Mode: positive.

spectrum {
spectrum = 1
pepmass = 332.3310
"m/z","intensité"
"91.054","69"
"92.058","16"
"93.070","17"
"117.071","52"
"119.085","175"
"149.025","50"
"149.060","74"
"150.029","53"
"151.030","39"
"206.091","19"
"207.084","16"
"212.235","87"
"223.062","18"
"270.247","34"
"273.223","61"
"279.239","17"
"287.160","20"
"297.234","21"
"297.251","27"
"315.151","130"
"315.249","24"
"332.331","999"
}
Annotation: Tentative composition C23H42N+. RT = 1.1 min

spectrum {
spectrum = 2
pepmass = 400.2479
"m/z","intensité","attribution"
"67.054","12",""
"85.032","15",""
"88.113","857","C5H14N+"
"102.130","20",""
"133.059","30",""
"199.072","33",""
"200.075","42",""
"233.117","53","C14H17O3+"
"293.984","13",""
"299.159","39",""
"300.166","13",""
"318.117","26",""
"333.241","32",""
"341.100","27",""
"347.302","18",""
"351.256","19",""
"352.289","32",""
"365.301","99",""
"382.302","79",""
"383.279","19",""
"383.323","48",""
"400.248","999","precursor"
}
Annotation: Tentative composition C22H35NNaO4+. This ion alone may not settle the call. (p = 0.66). RT = 1.1 min

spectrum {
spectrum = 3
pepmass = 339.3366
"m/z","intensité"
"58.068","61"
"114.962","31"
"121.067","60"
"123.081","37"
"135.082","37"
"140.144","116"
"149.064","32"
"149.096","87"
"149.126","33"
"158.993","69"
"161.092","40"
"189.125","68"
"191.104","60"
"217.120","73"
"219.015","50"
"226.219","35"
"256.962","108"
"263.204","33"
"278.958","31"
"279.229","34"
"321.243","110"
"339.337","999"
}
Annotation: Small ions: 140.144 C9H18N+, 135.082 C9H11O+, 123.081 C8H11O+. No confident formula. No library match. RT = 1.0 min

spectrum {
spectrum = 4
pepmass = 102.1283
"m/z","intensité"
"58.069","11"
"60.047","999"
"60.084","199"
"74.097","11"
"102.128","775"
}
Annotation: Tentative composition C6H16N+. RT = 1.0 min

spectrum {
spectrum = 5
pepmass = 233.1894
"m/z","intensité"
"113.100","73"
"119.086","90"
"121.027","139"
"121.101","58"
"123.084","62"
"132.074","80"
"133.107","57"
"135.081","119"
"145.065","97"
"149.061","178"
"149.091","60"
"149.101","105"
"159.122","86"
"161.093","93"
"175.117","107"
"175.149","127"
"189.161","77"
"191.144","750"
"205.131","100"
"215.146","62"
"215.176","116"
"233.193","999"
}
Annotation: Precursor loses C3H6 to 191.144. Formula candidates: C16H25O+ (31% of fragment height). Under C16H25O+: fragment formulas: 191.144 C13H19O+, 175.149 C13H19+, 135.081 C9H11O+, 121.101 C9H13+, 119.086 C9H11+. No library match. RT = 0.9 min

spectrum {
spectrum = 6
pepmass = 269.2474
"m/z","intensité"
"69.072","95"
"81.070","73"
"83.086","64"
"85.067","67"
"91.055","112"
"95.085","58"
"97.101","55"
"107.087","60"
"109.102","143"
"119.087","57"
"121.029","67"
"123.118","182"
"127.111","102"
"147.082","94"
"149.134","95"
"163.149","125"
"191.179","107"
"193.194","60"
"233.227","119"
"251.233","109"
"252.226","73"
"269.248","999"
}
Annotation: Tentative composition C17H33O2+. A better scan would help confirm this. RT = 1.0 min

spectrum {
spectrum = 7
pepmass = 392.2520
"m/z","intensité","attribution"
"57.072","18",""
"149.022","163",""
"150.026","69",""
"167.030","18",""
"167.076","12",""
"168.039","13",""
"207.113","42","C11H15N2O2+"
"224.141","54",""
"279.171","18","C15H23N2O3+"
"290.185","17","C16H24N3O2+"
"292.201","14","C16H26N3O2+"
"308.195","243",""
"310.239","13","C18H32NO3+ (C3H2N2O lost)"
"333.205","13",""
"333.251","46",""
"351.117","22",""
"351.148","54",""
"357.202","16",""
"374.247","227","C21H32N3O3+ (H2O lost)"
"375.203","15",""
"376.262","54",""
"392.257","999","precursor"
}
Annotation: Likely formula C21H33N3O4 ([M+H]+, ion C21H34N3O4+). (p = 0.92). RT = 0.9 min.
Candidates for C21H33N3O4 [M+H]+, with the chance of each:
- CC(C)(C)C(=O)Nc1cc(NC(=O)C(C)(C)C)c(O)c(NC(=O)C(C)(C)C)c1 (in silico): 0.12
- not listed: 0.88

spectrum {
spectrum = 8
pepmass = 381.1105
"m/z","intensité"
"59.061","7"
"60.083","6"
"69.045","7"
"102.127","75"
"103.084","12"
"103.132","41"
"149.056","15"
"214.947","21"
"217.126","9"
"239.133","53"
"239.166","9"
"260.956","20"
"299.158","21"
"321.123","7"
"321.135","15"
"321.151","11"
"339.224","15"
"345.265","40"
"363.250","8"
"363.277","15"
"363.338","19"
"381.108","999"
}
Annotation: Small ions: 102.127 C6H16N+, 69.045 C3H5N2+, 59.061 C2H7N2+. No confident formula. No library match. RT = 1.0 min

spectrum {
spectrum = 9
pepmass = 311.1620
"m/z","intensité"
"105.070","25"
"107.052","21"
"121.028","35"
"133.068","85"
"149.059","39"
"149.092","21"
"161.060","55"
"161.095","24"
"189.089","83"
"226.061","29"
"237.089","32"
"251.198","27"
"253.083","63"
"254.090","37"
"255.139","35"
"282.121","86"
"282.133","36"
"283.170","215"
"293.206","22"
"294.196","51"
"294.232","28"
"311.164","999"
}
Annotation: Tentative composition C20H23O3+. A better scan would help confirm this. RT = 0.9 min

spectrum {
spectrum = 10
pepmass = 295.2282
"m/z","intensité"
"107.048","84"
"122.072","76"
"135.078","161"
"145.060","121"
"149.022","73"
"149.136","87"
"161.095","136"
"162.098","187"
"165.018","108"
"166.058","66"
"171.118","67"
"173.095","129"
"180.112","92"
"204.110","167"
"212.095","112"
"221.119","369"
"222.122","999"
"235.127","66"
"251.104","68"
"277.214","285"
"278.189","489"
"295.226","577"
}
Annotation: No confident formula. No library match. RT = 0.9 min

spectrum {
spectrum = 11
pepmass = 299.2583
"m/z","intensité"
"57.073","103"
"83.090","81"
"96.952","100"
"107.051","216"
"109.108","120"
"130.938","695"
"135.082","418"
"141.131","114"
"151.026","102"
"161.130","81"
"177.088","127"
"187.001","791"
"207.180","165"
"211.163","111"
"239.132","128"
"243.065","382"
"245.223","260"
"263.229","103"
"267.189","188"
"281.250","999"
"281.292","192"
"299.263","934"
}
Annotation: No confident formula. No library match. RT = 1.1 min

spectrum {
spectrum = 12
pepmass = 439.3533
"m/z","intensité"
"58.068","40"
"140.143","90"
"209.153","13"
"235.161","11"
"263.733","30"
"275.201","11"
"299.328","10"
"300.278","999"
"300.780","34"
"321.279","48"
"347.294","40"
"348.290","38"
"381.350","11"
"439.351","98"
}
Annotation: Formula candidates: C25H47N2O4+ (71% of fragment height). Top candidate: [M+H]+ of C25H46N2O4. Under C25H47N2O4+: fragments: 347.294 C23H39O2+, 321.279 C21H37O2+, 140.143 C9H18N+. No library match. RT = 0.9 min

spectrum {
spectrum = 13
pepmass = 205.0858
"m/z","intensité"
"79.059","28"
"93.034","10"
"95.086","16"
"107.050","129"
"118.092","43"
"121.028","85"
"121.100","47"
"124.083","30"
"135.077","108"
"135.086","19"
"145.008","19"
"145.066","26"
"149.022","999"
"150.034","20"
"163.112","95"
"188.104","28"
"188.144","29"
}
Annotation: Ion formula C12H13O3+; adduct and structure open. A better scan would help confirm this. RT = 1.0 min

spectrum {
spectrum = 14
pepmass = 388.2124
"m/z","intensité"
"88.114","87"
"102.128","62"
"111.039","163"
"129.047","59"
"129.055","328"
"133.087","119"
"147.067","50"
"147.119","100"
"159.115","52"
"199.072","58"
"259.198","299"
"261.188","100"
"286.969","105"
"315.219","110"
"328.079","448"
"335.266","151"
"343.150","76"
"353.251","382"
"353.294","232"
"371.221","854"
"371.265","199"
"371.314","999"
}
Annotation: Small ions: 133.087 C6H13O3+, 102.128 C6H16N+. No confident formula. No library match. RT = 1.0 min

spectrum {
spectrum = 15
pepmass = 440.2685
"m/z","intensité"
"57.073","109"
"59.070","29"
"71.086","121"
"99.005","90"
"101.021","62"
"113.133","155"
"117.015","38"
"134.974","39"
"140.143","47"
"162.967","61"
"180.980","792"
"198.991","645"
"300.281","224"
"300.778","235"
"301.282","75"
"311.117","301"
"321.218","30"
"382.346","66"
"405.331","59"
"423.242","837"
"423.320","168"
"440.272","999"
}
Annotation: Precursor loses NH3 to 423.242. Small ions: 140.143 C9H18N+, 113.133 C8H17+, 71.086 C5H11+. No confident formula. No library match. RT = 1.0 min

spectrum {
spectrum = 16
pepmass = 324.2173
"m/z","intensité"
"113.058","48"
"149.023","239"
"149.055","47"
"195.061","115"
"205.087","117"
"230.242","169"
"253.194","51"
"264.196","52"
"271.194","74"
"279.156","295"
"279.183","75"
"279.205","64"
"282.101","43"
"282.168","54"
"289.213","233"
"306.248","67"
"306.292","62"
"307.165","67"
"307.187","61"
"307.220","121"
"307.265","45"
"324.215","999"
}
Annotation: Tentative composition C18H30NO4+. A better scan would help confirm this. RT = 1.0 min

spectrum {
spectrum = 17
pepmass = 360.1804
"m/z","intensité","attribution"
"77.040","10",""
"105.034","173","C7H5O+"
"163.076","999","C10H11O2+"
"343.154","283","C20H23O5+ (NH3 lost)"
"360.180","82","precursor"
}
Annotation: Tentatively Di(propylene glycol) dibenzoate, CC(COCC(C)OC(=O)c1ccccc1)OC(=O)c1ccccc1 or a related isomer (C20H22O5, [M+NH4]+). (p = 0.58). RT = 0.9 min.
Candidates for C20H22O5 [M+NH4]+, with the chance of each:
- Di(propylene glycol) dibenzoate, CC(COCC(C)OC(=O)c1ccccc1)OC(=O)c1ccccc1: 0.40
- 3-(3-benzoyloxypropoxy)propyl benzoate, O=C(OCCCOCCCOC(=O)c1ccccc1)c1ccccc1: 0.08
- 2-(2-benzoyloxypropoxy)propyl benzoate, CC(COC(=O)c1ccccc1)OCC(C)OC(=O)c1ccccc1: 0.04
- 2-(1-benzoyloxypropan-2-yloxy)propyl benzoate, CC(COC(=O)c1ccccc1)OC(C)COC(=O)c1ccccc1: 0.03
- not listed: 0.45

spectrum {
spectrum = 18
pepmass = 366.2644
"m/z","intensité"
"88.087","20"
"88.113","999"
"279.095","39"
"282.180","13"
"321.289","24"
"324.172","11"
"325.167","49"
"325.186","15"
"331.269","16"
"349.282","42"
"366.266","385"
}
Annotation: Small ions: 88.113 C5H14N+. Formula candidates: C21H36NO4+ (42% of fragment height). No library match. RT = 0.9 min

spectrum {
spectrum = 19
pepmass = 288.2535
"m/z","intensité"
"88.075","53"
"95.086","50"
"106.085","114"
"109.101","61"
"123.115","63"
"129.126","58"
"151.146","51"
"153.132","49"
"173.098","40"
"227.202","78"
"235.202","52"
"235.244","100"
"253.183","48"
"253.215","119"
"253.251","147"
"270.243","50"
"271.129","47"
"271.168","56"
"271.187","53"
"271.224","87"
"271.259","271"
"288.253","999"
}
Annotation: Ion formula C16H34NO3+; adduct and structure open. RT = 1.0 min

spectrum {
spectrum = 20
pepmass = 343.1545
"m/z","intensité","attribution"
"59.063","34",""
"77.040","27",""
"98.026","22",""
"105.034","313","C7H5O+"
"121.093","37",""
"149.135","20",""
"150.139","21",""
"163.075","999","C10H11O2+"
"194.151","31",""
"201.126","108",""
"256.175","22",""
"260.085","41",""
"270.209","57",""
"270.221","45",""
"272.242","32",""
"284.239","42",""
"301.145","68","C18H21O4+ (C2H2O lost)"
"302.146","257",""
"308.267","152",""
"325.268","29",""
"326.172","247",""
"326.279","47",""
}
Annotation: Likely Di(propylene glycol) dibenzoate, CC(COCC(C)OC(=O)c1ccccc1)OC(=O)c1ccccc1 or a close isomer (C20H22O5, [M+H]+). A better scan would help confirm this. (p = 0.71). RT = 1.0 min.
Candidates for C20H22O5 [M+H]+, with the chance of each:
- Di(propylene glycol) dibenzoate, CC(COCC(C)OC(=O)c1ccccc1)OC(=O)c1ccccc1: 0.42
- 2-(2-benzoyloxypropoxy)propyl benzoate, CC(COC(=O)c1ccccc1)OCC(C)OC(=O)c1ccccc1: 0.06
- 3-(3-benzoyloxypropoxy)propyl benzoate, O=C(OCCCOCCCOC(=O)c1ccccc1)c1ccccc1: 0.05
- not listed: 0.47

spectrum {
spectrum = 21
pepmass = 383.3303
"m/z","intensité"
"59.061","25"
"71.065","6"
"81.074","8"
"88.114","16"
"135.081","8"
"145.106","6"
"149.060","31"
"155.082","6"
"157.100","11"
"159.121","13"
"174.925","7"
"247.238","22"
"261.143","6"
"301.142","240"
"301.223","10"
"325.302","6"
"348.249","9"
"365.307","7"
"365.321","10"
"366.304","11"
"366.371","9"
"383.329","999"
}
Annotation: Tentative composition C27H43O+. This spectrum alone may not be enough to confirm it. RT = 1.1 min

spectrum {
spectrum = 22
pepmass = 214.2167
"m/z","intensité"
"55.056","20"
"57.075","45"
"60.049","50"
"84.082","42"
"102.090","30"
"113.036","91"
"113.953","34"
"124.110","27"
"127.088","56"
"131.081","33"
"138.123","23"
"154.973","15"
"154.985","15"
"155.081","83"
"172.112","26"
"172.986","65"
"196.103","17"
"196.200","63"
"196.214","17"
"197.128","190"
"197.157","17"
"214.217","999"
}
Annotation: Tentative composition C13H28NO+. This spectrum alone may not be enough to confirm it. RT = 1.0 min

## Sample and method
Source: Mus musculus
Study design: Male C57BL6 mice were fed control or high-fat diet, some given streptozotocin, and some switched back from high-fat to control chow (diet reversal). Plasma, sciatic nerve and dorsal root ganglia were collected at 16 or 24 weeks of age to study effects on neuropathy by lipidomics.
Strain: C57BL/6
Treatment: high-fat diet, diet reversed to control
Material: sciatic nerve
Time: 24 weeks of age
Study: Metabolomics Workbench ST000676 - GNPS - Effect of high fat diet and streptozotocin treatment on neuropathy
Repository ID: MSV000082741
